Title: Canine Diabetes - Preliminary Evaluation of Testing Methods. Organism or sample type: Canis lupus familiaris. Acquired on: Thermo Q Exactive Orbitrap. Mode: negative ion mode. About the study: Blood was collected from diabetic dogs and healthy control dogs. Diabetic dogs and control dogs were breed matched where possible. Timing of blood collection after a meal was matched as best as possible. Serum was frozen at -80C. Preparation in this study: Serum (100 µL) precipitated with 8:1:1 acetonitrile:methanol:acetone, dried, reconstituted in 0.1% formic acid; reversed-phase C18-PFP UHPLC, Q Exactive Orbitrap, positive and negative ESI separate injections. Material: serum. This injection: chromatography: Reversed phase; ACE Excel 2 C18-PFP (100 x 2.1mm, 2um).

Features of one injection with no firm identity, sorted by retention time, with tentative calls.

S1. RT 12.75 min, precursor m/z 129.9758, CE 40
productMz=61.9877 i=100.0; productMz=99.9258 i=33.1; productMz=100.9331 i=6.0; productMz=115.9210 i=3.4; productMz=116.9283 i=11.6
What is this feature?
Likely inorganic or metal-containing ion. A better scan would help confirm this. Confidence 0.78. The spectrum may be mixed.

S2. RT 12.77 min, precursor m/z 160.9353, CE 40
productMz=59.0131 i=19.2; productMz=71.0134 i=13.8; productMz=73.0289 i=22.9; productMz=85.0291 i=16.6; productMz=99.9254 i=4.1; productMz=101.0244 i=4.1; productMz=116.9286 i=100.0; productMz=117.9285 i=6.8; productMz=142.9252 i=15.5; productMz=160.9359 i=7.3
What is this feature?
Likely inorganic or metal-containing ion. Confidence 0.80. The spectrum may be mixed.

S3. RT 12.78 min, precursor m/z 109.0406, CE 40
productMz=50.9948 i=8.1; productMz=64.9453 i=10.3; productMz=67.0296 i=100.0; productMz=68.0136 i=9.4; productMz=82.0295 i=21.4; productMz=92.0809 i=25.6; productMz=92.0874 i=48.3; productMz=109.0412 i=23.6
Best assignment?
Likely formula C5H6N2O ([M-H]-, ion C5H5N2O-). A better scan would help confirm this. Confidence 0.91.
Fragment ions: 67.0296 C3H3N2- loss of C2H2O | 68.0136 C3H2NO- loss of C2H3N | 82.0295 C4H4NO- loss of HCN | 109.0412 precursor

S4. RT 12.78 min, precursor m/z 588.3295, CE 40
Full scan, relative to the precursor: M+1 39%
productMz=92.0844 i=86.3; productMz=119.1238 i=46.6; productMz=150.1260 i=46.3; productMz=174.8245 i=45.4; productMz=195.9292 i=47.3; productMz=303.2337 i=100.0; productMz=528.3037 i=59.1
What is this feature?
Ion formula C29H51NO9P-; adduct and structure open. A better scan would help confirm this. Much of the strong signal is not assigned to this ion.

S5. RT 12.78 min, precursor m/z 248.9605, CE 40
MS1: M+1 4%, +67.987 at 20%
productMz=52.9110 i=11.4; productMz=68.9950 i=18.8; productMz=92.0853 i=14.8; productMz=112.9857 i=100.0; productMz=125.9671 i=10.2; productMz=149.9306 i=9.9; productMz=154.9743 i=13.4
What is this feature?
Likely inorganic or metal-containing ion. Confidence 0.80.

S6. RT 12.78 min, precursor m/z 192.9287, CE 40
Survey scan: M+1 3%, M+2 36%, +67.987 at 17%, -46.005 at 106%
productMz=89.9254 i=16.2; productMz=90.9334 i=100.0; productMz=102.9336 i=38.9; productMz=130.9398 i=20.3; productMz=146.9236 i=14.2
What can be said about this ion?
Likely inorganic or metal-containing ion. Confidence 0.80.

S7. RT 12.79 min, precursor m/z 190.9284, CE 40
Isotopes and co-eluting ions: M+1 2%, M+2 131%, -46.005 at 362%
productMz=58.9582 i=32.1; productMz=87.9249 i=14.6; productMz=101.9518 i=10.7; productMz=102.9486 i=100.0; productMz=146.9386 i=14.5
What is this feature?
Likely inorganic or metal-containing ion. Confidence 0.80.

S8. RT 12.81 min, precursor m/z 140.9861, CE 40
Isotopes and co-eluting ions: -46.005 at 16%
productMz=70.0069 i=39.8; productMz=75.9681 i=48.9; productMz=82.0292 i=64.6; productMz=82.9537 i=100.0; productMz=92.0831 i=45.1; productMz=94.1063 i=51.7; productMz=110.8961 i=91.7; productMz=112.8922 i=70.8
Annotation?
Likely inorganic or metal-containing ion. Confidence 0.80.

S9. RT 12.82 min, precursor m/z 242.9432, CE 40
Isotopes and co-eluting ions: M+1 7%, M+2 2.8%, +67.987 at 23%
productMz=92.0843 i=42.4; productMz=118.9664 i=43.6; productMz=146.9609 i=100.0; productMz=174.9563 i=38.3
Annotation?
Likely inorganic or metal-containing ion. Confidence 0.80.

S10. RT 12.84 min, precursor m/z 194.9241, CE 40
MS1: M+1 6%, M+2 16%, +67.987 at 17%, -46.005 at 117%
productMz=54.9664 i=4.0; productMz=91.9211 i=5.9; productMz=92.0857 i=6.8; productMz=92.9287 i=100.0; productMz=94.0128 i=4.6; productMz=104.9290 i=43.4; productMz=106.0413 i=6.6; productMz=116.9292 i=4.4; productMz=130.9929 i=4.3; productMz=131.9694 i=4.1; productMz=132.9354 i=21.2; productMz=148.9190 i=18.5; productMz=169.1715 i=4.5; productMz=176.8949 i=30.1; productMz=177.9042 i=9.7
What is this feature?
Likely inorganic or metal-containing ion. Confidence 0.80.

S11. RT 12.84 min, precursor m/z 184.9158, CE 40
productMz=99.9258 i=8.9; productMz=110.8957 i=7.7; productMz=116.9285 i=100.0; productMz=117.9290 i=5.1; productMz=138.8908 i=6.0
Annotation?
Likely inorganic or metal-containing ion. Confidence 0.80.

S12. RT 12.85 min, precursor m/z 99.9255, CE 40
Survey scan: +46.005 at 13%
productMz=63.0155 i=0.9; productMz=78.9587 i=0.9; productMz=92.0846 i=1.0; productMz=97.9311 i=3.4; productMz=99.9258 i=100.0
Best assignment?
Likely inorganic or metal-containing ion. Confidence 0.80.

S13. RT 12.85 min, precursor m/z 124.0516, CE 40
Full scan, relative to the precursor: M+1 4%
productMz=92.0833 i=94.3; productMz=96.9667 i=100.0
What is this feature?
Ion formula C5H6N3O-; adduct and structure open. A better scan would help confirm this.

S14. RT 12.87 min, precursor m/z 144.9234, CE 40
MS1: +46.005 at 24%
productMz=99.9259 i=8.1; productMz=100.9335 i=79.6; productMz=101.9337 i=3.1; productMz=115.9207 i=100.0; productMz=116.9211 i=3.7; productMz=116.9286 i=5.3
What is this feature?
Likely inorganic or metal-containing ion. Confidence 0.80.

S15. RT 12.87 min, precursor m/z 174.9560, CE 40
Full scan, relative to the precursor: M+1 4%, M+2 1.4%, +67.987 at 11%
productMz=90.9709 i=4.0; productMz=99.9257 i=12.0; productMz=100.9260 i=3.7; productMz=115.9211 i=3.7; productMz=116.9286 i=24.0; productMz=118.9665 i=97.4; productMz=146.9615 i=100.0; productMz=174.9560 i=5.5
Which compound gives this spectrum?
Likely calcium adduct ion: CaC3H3O6-. Confidence 0.89.
